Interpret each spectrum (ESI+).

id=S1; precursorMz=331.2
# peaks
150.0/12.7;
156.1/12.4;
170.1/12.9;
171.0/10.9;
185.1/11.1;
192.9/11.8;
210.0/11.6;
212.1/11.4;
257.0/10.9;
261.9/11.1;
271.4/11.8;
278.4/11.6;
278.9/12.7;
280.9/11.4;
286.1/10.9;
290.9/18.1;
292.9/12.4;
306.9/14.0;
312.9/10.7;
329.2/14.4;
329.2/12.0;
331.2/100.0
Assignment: Best ion formula, uncertain: C17H31O6+. This spectrum alone may not be enough to confirm it. Elutes at 172 s.

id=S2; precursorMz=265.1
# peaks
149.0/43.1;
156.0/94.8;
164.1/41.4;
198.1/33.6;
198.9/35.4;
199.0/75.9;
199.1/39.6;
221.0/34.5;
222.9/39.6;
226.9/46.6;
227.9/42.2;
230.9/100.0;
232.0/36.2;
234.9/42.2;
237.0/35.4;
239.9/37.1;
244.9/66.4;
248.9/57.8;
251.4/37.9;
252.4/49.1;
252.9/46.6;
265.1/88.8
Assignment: Best ion formula, uncertain: C13H22NaO4+. This spectrum alone may not be enough to confirm it. Elutes at 290 s.

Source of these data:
Source given for the study: Montastraea annularis
Acquired on: maXis
Method: maXis
Study: M annularis microbial community isolates
